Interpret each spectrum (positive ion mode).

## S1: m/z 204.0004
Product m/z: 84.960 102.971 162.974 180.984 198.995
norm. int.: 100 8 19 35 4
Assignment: Reads as inorganic or metal-containing ion. Retention time: 3.6 min.

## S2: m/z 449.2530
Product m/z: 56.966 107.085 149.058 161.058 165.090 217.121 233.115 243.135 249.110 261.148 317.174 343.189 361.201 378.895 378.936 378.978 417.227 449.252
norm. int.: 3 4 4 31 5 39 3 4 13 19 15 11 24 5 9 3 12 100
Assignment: Best ion formula, uncertain: C25H37O7+. This scan alone may not settle the call. Retention time: 3.6 min.

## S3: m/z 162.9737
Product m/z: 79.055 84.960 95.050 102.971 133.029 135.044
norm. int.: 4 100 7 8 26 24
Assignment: Reads as calcium adduct ion (CaC3H7O3S+). Retention time: 3.6 min.

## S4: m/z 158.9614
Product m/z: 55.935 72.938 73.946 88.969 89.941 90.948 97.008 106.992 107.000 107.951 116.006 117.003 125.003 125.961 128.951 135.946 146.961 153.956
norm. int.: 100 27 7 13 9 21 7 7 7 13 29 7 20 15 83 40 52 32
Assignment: Reads as inorganic or metal-containing ion. Retention time: 3.6 min.

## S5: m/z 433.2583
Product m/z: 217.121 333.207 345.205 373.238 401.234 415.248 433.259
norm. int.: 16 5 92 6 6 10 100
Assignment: Best ion formula, uncertain: C23H38NaO6+. Retention time: 3.4 min.
Assigned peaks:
- m/z 217.121 C12H18NaO2+
- m/z 345.205 C19H30NaO4+
- m/z 401.234 C22H34NaO5+
- m/z 415.248 C23H36NaO5+
- m/z 433.259 C23H38NaO6+ (precursor)

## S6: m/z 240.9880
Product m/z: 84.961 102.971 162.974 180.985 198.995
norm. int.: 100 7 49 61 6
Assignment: Reads as inorganic or metal-containing ion. Retention time: 3.5 min.

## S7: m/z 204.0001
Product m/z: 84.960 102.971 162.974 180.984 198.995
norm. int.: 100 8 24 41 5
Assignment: Reads as inorganic or metal-containing ion. Retention time: 3.5 min.

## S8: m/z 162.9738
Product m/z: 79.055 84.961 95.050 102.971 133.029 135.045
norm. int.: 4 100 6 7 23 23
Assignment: Reads as calcium adduct ion (CaC3H7O3S+). Retention time: 3.5 min.

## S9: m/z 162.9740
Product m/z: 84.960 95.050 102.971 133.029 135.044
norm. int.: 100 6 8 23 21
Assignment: Reads as calcium adduct ion (CaC3H7O3S+). Retention time: 3.5 min.

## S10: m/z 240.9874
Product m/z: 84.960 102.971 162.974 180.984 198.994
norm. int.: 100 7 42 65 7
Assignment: Reads as inorganic or metal-containing ion. Retention time: 3.6 min.

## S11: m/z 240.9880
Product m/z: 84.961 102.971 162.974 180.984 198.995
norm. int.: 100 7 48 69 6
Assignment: Reads as inorganic or metal-containing ion. Retention time: 3.5 min.

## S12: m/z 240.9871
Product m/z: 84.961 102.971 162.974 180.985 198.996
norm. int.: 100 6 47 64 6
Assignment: Reads as inorganic or metal-containing ion. Retention time: 3.6 min.

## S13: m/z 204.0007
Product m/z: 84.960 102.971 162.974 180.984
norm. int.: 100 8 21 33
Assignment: Reads as inorganic or metal-containing ion. Retention time: 3.5 min.

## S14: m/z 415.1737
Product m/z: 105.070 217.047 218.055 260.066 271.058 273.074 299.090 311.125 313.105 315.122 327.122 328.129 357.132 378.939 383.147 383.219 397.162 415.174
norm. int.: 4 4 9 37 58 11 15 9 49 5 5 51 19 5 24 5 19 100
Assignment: Best ion formula, uncertain: C21H28NaO7+. Retention time: 3.5 min.
Assigned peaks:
- m/z 105.070 C8H9+
- m/z 217.047 C10H10NaO4+
- m/z 218.055 C10H11NaO4+•
- m/z 260.066 C12H13NaO5+•
- m/z 271.058 C13H12NaO5+
- m/z 273.074 C13H14NaO5+
- m/z 299.090 C15H16NaO5+
- m/z 313.105 C16H18NaO5+
- m/z 315.122 C16H20NaO5+
- m/z 327.122 C17H20NaO5+
- m/z 328.129 C17H21NaO5+•
- m/z 357.132 C18H22NaO6+
- m/z 383.147 C20H24NaO6+
- m/z 415.174 C21H28NaO7+ (precursor)
Candidates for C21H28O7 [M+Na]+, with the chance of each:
- 0.22 C=C1C(=O)OC2C=C(CO)CCC=C(C=O)C(OC)C(OC(=O)C(C)CC)C12
- 0.03 C=C1C(=O)OC2C=C(CO)CCC=C(C(=O)OC)CC(OC(=O)C(C)CC)C12
- 0.75 other

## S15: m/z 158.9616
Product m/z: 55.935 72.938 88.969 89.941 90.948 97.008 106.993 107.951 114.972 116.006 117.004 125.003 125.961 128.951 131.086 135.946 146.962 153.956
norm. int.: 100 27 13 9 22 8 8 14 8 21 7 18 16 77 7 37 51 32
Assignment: Reads as inorganic or metal-containing ion. Retention time: 3.5 min.

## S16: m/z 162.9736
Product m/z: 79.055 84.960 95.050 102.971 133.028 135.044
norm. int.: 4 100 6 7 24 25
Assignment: Reads as calcium adduct ion (CaC3H7O3S+). Retention time: 3.5 min.

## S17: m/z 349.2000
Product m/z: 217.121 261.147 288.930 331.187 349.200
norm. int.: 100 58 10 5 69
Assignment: Ion C18H30NaO5+, likely [M+Na]+ of C18H30O5; structure open. This scan alone may not settle the call. Retention time: 3.4 min.
Assigned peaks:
- m/z 217.121 C12H18NaO2+
- m/z 261.147 C14H22NaO3+
- m/z 349.200 C18H30NaO5+ (precursor)

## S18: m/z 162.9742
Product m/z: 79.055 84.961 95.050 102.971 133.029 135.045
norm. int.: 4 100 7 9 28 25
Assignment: Reads as calcium adduct ion (CaC3H7O3S+). Retention time: 3.6 min.

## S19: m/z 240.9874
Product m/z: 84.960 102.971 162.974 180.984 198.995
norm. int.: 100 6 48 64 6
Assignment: Reads as inorganic or metal-containing ion. Retention time: 3.5 min.

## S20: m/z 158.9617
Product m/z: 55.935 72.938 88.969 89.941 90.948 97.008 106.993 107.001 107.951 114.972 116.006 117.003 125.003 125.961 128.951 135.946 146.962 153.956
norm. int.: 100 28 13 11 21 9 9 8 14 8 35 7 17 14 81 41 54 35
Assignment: Reads as inorganic or metal-containing ion. Retention time: 3.5 min.

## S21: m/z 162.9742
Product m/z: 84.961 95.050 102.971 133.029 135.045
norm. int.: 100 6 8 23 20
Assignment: Reads as calcium adduct ion (CaC3H7O3S+). Retention time: 3.4 min.

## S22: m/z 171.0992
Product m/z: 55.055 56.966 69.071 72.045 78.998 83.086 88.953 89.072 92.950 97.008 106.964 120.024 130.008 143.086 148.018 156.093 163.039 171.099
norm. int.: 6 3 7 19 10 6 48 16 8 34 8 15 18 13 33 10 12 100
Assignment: No confident formula. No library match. Retention time: 3.6 min.

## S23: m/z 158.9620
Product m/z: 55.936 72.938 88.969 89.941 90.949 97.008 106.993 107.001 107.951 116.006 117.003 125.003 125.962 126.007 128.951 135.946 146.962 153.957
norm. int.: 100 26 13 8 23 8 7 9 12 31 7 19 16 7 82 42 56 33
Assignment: Reads as inorganic or metal-containing ion. Retention time: 3.4 min.

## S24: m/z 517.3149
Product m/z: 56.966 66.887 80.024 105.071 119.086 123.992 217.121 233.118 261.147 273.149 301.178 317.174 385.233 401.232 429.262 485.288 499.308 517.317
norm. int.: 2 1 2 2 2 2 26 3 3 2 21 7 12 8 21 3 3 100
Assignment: Losses from the precursor: H2O to 499.308. No confident formula. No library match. Retention time: 3.5 min.

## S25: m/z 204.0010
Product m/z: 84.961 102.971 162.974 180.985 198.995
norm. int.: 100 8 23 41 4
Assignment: Reads as inorganic or metal-containing ion. Retention time: 3.4 min.

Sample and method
Source: Givotia madagascariensis
MS platform: Q Exactive
Method: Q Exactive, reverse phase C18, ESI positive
Extract: ethyl acetate (100%)
Material: leaves
Project: sdiv ecometabolomics toydataset
Tags: ecometabolomics
